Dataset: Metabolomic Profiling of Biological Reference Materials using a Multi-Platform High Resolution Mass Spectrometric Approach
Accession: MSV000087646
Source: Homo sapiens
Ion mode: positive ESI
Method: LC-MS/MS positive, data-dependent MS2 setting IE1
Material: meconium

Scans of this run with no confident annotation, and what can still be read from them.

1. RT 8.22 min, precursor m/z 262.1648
{"peaks": [[62.0603, 24], [95.0855, 22], [100.0758, 40], [109.1013, 23], [116.0534, 23], [123.0805, 33], [126.0222, 42], [184.1335, 41, "C10H18NO2+ loss of C2H6O3"], [202.1438, 999, "C10H20NO3+ loss of C2H4O2"], [208.0967, 46], [216.0329, 105], [226.1077, 24], [234.0997, 22], [244.0980, 31], [244.1195, 33], [244.1543, 51, "C12H22NO4+ loss of H2O"], [262.1653, 698, "C12H24NO5+ precursor"]]}
Assignment: Likely formula C12H23NO5 ([M+H]+, ion C12H24NO5+). (p = 0.78)

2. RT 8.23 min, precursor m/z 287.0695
{"peaks": [[81.0335, 46, "C5H5O+"], [125.0234, 999, "C6H5O3+"], [128.0707, 30], [141.1023, 37], [142.1059, 38], [144.1019, 40], [185.0267, 128, "C8H9O3S+"], [211.1078, 64, "C10H15N2O3+ loss of CO2S"], [212.1111, 250], [227.0655, 28], [287.0690, 161, "C11H15N2O5S+ precursor"]]}
Assignment: Tentative composition C11H15N2O5S+. (p = 0.68)

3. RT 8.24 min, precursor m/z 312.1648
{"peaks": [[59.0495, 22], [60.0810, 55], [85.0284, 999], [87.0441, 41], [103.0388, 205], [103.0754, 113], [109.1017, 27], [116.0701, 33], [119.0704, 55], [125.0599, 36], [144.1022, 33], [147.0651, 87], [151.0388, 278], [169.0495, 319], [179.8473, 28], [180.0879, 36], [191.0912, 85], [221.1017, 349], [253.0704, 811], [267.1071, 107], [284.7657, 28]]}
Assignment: Precursor loses C2H7N to 267.1071, C3H9NO2 to 221.1017. Low-mass fragments fit 147.0651 C6H11O4+, 119.0704 C5H11O3+, 103.0754 C5H11O2+, 103.0388 C4H7O3+, 85.0284 C4H5O2+, 60.0810 C3H10N+.

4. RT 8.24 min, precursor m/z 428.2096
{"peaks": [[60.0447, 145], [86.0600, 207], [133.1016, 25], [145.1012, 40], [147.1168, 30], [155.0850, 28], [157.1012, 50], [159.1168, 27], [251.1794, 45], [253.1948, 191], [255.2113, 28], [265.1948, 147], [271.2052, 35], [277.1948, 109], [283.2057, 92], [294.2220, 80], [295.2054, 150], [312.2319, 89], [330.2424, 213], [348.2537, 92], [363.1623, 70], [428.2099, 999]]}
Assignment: Precursor loses SO3 to 348.2537. Low-mass fragments fit 159.1168 C12H15+, 157.1012 C12H13+, 155.0850 C12H11+, 147.1168 C11H15+, 145.1012 C11H13+, 133.1016 C10H13+, 86.0600 C4H8NO+, 60.0447 C2H6NO+.

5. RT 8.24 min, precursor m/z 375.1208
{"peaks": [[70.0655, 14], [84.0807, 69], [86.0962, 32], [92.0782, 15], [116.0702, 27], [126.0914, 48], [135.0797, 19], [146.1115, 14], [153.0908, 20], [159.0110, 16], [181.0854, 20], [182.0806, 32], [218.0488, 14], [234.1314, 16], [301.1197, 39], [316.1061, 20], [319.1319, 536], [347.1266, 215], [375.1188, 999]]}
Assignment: Precursor loses CO to 347.1266. Low-mass fragments fit 126.0914 C7H12NO+, 116.0702 C5H10NO2+, 86.0962 C5H12N+, 84.0807 C5H10N+. Ranked ion formulas (unconfirmed): C15H23N2O7S+, score 0.13.

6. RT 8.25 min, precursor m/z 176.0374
{"peaks": [[74.0236, 20], [88.0215, 610, "C3H6NS+ loss of C3H4O3"], [97.0077, 73], [99.0031, 22], [106.9921, 152], [125.0025, 463], [130.0320, 71, "C5H8NOS+ loss of CH2O2"], [130.0652, 27], [134.0269, 999, "C4H8NO2S+ loss of C2H2O"], [153.0502, 54], [158.0029, 160, "C6H6O3S+•"], [167.0496, 36], [176.0376, 32, "C6H10NO3S+ precursor"]]}
Assignment: [M+H]+ of C6H9NO3S, probably CC(=O)N1CSCC1C(=O)O. Class: Carboxylic acids and derivatives. (p = 0.78).
Structure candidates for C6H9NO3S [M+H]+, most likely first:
  CC(=O)N1CSCC1C(=O)O: 78%
  not listed: 22%

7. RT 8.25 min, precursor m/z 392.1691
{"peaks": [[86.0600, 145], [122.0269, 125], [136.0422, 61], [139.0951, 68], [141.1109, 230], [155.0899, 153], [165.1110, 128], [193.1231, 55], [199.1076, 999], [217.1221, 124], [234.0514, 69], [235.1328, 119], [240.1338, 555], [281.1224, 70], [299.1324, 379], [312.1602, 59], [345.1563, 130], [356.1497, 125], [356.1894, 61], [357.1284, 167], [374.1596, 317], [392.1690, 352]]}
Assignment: Precursor loses H2O to 374.1596. Low-mass fragments fit 86.0600 C4H8NO+.

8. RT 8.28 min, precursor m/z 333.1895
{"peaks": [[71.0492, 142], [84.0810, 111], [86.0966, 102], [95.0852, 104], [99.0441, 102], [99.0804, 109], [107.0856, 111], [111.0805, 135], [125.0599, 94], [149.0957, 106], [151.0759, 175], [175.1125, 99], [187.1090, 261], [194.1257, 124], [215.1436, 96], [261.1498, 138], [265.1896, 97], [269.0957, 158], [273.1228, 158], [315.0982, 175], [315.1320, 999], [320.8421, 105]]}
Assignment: Low-mass fragments fit 151.0759 C9H11O2+, 149.0957 C10H13O+, 125.0599 C7H9O2+, 111.0805 C7H11O+, 107.0856 C8H11+, 99.0804 C6H11O+, 99.0441 C5H7O2+, 95.0852 C7H11+, 86.0966 C5H12N+, 84.0810 C5H10N+, 71.0492 C4H7O+.
